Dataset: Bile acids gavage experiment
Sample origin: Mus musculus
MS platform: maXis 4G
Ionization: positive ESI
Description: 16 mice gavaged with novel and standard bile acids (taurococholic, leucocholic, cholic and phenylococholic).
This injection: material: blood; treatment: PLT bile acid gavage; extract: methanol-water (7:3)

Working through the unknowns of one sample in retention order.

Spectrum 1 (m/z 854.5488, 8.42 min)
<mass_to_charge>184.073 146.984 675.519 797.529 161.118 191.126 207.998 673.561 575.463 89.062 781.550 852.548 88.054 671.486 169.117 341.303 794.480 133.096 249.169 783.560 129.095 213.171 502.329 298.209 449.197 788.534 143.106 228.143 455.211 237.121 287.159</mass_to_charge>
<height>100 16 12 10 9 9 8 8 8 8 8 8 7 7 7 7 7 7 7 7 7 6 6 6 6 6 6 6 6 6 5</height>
<assignment>"" "C4H4O4P+" "C41H71O7+" "C44H78O10P+" "C8H17O3+" "" "" "C39H77O8+" "C36H64O3P+" "" "" "" "" "" "" "C21H41O3+" "" "" "C12H25O5+" "" "" "" "C26H49NO6P+" "" "" "" "C8H15O2+" "" "" "" ""</assignment>
What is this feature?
Ion C46H81NO11P+, likely [M+H]+ of C46H80NO11P; structure open.
Structure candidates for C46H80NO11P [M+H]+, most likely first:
- CCC=CCC(O)C=CC1C2CC(OO2)C1CC=CCCCC(=O)OC(COC(=O)CCCCCCCC=CCCCCCCCC)COP(=O)([O-])OCC[N+](C)(C)C: 0.05
- PC(18:4(6Z,9Z,12Z,15Z)/PGF1alpha), CCC=CCC=CCC=CCC=CCCCCC(=O)OCC(COP(=O)([O-])OCC[N+](C)(C)C)OC(=O)CCCCCCC1C(O)CC(O)C1C=CC(O)CCCCC: 0.04
- something else: 0.91

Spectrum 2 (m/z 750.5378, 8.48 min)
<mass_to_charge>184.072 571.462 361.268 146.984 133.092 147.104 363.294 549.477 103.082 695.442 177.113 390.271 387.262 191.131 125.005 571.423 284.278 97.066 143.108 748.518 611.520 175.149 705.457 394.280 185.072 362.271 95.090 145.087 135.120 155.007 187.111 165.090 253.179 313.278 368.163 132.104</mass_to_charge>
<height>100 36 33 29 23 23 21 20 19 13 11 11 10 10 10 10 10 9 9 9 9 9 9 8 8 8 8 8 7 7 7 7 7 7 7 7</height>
<assignment>"" "" "" "C4H4O4P+" "" "C10H13N+•" "C26H37N+•" "" "" "" "" "" "" "C12H17NO+•" "" "" "" "C6H9O+" "C8H15O2+" "" "" "C13H19+" "" "" "" "" "" "C7H13O3+" "" "" "C13H15O+" "C10H13O2+" "C15H25O3+" "" "" ""</assignment>
Identity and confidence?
Ion formula probably C43H77NO7P+.

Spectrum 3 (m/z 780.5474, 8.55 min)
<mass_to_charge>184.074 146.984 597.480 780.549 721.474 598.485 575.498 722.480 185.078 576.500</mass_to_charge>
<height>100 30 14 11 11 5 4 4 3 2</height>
<assignment>"" "C4H4O4P+" "" "C42H80NNaO8P+ (precursor)" "C39H71NaO8P+" "" "" "" "" ""</assignment>
Identity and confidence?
Ion formula probably C42H80NNaO8P+.

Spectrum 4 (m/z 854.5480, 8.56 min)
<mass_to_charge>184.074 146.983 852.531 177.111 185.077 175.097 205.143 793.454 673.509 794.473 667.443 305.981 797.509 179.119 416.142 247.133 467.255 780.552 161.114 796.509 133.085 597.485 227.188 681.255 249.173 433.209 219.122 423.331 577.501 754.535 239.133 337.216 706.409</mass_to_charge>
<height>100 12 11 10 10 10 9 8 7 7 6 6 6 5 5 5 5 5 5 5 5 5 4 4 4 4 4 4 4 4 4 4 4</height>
<assignment>"" "C4H4O4P+" "" "" "" "C8H15O4+" "C10H21O4+" "" "" "" "" "" "" "" "" "C15H19O3+" "" "C44H79NO8P+" "" "C43H75NO10P+" "" "" "" "" "" "" "C10H19O5+" "C22H47O7+" "" "C42H77NO8P+" "" "" ""</assignment>
Best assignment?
Tentatively CCC=CCC=CCC=CCCCCCCCC(=O)OCC(COP(=O)([O-])OCC[N+](C)(C)C)OC(=O)CCCC=CCC1C(O)CC(O)C1C=CC(O)CCCCC or a related isomer (C46H80NO11P, [M+H]+).

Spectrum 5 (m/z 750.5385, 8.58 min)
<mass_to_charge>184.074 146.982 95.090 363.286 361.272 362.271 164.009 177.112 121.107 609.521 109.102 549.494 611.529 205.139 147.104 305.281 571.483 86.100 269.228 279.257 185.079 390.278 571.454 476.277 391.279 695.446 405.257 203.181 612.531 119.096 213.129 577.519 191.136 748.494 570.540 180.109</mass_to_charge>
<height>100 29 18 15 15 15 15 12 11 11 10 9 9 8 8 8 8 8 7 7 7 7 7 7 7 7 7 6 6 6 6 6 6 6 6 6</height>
<assignment>"" "" "" "" "C23H37O3+" "C22H36NO3+" "" "" "" "" "C8H13+" "" "" "" "" "" "C34H68O4P+" "" "C20H29+" "" "" "" "" "C23H43NO7P+" "" "" "" "C15H23+" "" "" "C15H17O+" "C37H69O4+" "" "" "" ""</assignment>
Best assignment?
Ion formula probably C43H77NO7P+.

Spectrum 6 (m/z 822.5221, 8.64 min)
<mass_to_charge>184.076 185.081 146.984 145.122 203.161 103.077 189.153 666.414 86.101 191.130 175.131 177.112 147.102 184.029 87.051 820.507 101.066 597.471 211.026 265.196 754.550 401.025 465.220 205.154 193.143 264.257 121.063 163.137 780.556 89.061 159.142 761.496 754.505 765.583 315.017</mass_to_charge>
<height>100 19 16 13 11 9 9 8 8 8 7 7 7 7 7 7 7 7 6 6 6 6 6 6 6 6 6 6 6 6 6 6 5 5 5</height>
<assignment>"" "" "C4H4O4P+" "C8H17O2+" "" "" "" "C36H61NO8P+" "" "" "" "" "C7H15O3+" "" "" "" "" "" "" "C20H25+" "" "" "" "" "C9H21O4+" "" "" "" "" "" "" "" "C41H73NO9P+" "" ""</assignment>
Annotation?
Ion C45H77NO10P+, likely [M+H]+ of C45H76NO10P; structure open. Likely class: Glycerophospholipids.

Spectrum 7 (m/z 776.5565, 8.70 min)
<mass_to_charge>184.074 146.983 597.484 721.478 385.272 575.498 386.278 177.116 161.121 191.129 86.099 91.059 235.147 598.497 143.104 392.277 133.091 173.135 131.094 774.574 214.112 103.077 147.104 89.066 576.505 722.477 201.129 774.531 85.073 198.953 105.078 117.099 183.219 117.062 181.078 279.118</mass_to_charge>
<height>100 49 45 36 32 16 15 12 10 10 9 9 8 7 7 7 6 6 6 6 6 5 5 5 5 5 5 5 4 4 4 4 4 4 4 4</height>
<assignment>"" "" "" "" "" "" "" "C11H15NO+•" "C11H15N+•" "C9H19O4+" "" "" "" "" "" "" "" "" "" "" "" "C5H11O2+" "" "" "" "" "C14H17O+" "" "" "" "" "" "" "" "" "C22H15+"</assignment>
What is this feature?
Ion formula probably C45H79NO7P+.

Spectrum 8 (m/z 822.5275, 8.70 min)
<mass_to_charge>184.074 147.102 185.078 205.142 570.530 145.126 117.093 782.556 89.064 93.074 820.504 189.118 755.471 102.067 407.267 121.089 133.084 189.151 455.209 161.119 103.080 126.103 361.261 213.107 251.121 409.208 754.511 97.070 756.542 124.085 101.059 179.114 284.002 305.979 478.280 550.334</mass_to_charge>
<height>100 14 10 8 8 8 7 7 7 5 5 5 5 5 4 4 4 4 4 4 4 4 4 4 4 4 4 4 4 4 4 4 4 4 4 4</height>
<assignment>"" "C7H15O3+" "" "" "" "" "" "" "" "" "" "" "C44H68O8P+" "" "" "" "" "" "" "" "" "" "" "" "" "" "" "" "" "" "" "" "" "" "" ""</assignment>
Annotation?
Tentatively the lipid PS 39:6 (C45H76NO10P, [M+H]+). A better scan would help confirm this.

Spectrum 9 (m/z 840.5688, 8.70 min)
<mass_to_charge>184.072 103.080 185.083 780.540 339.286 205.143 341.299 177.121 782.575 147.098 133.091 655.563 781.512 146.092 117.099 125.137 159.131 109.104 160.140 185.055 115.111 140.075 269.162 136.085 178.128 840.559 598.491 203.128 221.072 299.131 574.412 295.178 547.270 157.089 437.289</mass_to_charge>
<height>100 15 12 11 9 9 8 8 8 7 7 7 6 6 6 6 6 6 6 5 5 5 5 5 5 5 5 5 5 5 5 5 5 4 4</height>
<assignment>"" "" "" "" "" "C10H21O4+" "" "" "" "" "" "" "" "" "" "" "" "" "" "" "C7H15O+" "" "" "" "" "" "" "C10H19O4+" "" "" "" "" "C26H44O10P+" "" "C25H41O6+"</assignment>
What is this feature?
Tentatively the lipid PS 40:4 (C46H82NO10P, [M+H]+).

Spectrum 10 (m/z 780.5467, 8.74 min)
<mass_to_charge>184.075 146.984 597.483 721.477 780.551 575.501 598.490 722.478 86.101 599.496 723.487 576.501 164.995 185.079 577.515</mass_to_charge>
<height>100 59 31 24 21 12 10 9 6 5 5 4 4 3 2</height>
<assignment>"" "C4H4O4P+" "" "C39H71NaO8P+" "C42H80NNaO8P+ (precursor)" "" "C33H70NNaO4P+" "" "" "" "" "" "" "" ""</assignment>
Identity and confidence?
Ion formula probably C42H80NNaO8P+.

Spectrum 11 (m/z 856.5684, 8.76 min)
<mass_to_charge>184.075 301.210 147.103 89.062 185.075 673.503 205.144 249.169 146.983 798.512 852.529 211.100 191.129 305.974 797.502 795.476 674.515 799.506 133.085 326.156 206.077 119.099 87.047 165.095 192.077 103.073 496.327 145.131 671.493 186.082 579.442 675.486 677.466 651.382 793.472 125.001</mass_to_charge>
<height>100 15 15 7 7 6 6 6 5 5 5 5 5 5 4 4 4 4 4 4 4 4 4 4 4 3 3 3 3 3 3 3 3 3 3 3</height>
<assignment>"" "" "C7H15O3+" "" "" "" "C10H21O4+" "C12H25O5+" "" "" "" "" "C9H19O4+" "" "C43H74O11P+" "" "" "" "" "" "" "" "" "" "" "" "" "" "" "" "" "" "" "" "" ""</assignment>
What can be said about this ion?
Ion formula probably C46H83NO11P+.

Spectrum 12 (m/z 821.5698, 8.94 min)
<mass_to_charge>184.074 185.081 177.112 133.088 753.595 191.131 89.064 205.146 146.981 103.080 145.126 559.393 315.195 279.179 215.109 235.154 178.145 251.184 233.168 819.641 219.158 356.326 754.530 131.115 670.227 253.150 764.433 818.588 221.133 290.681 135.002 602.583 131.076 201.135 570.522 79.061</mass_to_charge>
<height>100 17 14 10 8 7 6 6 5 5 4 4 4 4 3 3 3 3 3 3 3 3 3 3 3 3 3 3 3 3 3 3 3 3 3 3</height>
<assignment>"" "C9H13O4+" "" "" "" "" "" "" "" "" "" "" "" "" "" "" "" "" "" "" "" "" "" "" "" "" "" "" "" "" "" "" "" "" "" ""</assignment>
Identity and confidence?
Ion formula probably C46H82N2O8P+. Another ion of the same compound would help confirm this.

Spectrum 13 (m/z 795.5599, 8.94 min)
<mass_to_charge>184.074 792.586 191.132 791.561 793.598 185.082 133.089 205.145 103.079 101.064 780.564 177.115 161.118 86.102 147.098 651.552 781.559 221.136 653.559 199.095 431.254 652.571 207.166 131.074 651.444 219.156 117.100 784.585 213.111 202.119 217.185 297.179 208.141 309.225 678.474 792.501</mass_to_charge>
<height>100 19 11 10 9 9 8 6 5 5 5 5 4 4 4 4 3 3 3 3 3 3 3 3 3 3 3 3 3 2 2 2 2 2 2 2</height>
<assignment>"" "" "" "" "" "C9H13O4+" "" "" "" "" "" "" "C8H17O3+" "" "" "" "" "" "" "" "" "" "" "" "" "" "" "" "" "" "" "" "" "" "" ""</assignment>
Best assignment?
Ion C44H80N2O8P+, likely [M+NH4]+ of C44H76NO8P; structure open.

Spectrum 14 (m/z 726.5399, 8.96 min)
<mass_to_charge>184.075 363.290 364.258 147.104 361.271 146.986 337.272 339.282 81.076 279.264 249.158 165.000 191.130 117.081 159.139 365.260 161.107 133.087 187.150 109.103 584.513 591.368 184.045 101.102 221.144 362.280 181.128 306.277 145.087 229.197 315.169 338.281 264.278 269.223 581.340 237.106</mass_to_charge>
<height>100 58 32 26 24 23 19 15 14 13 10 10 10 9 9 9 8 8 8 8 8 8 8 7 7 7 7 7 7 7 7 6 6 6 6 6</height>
<assignment>"" "C23H39O3+" "" "" "" "C4H4O4P+" "C21H37O3+" "" "" "" "" "" "C12H17NO+•" "" "C9H19O2+" "" "" "" "" "" "C35H71NO3P+" "" "" "" "" "C19H41NO3P+" "" "" "C7H13O3+" "C17H25+" "" "C17H41NO3P+" "" "" "" ""</assignment>
Identity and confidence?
Ion formula probably C41H77NO7P+. Likely class: Glycerophospholipids.

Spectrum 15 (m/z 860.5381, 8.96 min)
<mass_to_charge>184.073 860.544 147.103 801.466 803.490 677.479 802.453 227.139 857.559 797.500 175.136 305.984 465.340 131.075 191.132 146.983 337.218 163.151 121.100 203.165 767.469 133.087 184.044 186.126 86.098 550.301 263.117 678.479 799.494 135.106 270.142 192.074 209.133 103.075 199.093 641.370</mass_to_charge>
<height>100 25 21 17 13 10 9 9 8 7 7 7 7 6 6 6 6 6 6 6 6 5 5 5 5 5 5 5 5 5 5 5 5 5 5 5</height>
<assignment>"" "C48H79NO10P+ (precursor)" "C7H15O3+" "C45H70O10P+" "C45H72O10P+" "" "" "C9H24O4P+" "" "" "" "" "" "" "" "C4H4O4P+" "C23H29O2+" "" "C9H13+" "C11H23O3+" "" "" "" "" "C5H12N+" "" "" "" "C46H72O9P+" "" "" "" "C16H17+" "C5H11O2+" "" ""</assignment>
What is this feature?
Tentatively the lipid PC 40:9;O2 (C48H78NO10P, [M+H]+).

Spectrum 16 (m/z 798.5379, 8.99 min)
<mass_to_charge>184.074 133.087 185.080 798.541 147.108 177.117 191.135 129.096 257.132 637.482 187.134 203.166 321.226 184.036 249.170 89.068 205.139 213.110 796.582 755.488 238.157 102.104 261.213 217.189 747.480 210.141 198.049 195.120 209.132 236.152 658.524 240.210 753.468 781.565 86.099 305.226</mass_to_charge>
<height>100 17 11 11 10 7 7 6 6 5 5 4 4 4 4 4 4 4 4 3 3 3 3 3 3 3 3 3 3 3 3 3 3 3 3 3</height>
<assignment>"" "" "" "C47H77NO7P+ (precursor)" "" "" "" "" "" "" "C10H19O3+" "" "" "" "" "" "" "" "" "" "" "" "" "" "" "" "" "" "" "" "" "" "" "" "" ""</assignment>
Best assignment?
Ion formula probably C47H77NO7P+.
